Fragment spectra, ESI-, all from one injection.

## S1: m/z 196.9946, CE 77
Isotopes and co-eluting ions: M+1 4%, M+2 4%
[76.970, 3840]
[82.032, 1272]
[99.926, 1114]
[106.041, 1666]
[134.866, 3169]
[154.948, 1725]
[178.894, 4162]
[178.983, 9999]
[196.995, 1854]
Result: Likely inorganic or metal-containing ion. (p = 0.80). Retention 37 s.

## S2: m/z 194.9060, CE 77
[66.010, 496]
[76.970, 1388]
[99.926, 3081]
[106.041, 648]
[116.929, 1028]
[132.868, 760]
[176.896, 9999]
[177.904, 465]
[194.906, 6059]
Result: Likely inorganic or metal-containing ion. (p = 0.80). Retention 38 s.

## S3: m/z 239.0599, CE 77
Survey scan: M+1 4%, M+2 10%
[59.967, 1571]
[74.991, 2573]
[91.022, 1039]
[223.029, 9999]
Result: Ranked ion formulas (unconfirmed): C8H15O6S-, score 0.73. Top candidate: [M-H]- of C8H16O6S. If C8H15O6S-: fragment formulas: 223.029 C7H11O6S-, 91.022 C3H7OS-, 74.991 C2H3OS-. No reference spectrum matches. Retention 40 s.

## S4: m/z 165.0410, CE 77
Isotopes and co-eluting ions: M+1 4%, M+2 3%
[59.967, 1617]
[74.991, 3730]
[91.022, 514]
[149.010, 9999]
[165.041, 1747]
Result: Ranked ion formulas (unconfirmed): C6H13OS2-, score 0.65. Top candidate: [M-H]- of C6H14OS2. If C6H13OS2-: assigned ions: 149.010 C5H9OS2-, 91.022 C3H7OS-, 74.991 C2H3OS-. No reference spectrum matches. Retention 40 s.

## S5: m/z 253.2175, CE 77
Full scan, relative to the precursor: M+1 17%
[89.904, 1886]
[145.069, 1969]
[209.155, 5512] C13H21O2- loss of C3H8
[253.217, 9999] C16H29O2- (precursor)
Result: Likely formula C16H30O2 ([M-H]-, ion C16H29O2-). (p = 0.83). Retention 37 s.

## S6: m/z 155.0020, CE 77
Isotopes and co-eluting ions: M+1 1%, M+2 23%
[63.981, 7162]
[76.971, 9999] CHO2S- loss of C2H6O3
Result: Ion formula probably C3H7O5S-. A better scan would help confirm this. (p = 0.90). Retention 38 s.

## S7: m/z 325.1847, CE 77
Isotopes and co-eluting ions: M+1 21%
[65.930, 1131]
[79.958, 3139]
[105.066, 1157]
[112.056, 1135]
[183.013, 1888] C8H7O3S- loss of C10H22
[294.037, 1233]
[325.185, 9999] C18H29O3S- (precursor)
Result: Ion formula probably C18H29O3S-. (p = 0.66). Retention 39 s.
Possible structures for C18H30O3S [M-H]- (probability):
35% 2-dodecylbenzenesulfonic acid, CCCCCCCCCCCCc1ccccc1S(=O)(=O)O
4% Dodecylbenzenesulfonic acid, CCCCCCCCCCCCc1ccc(S(=O)(=O)O)cc1
61% something else

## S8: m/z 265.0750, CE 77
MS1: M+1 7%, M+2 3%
[59.014, 9999] C2H3O2-
[79.958, 953]
[96.961, 1478] HO4S- loss of C10H16O2
[159.959, 418]
Result: Ion formula probably C10H17O6S-. A better scan would help confirm this. (p = 0.83). Retention 39 s.

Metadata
Species: Escherichia coli
Instrument: Thermo Orbitrap Exploris 240
Material: bacterial cell pellet
Time: 2 h
Strain: clinical isolate
Dose: 4x MIC
Dataset: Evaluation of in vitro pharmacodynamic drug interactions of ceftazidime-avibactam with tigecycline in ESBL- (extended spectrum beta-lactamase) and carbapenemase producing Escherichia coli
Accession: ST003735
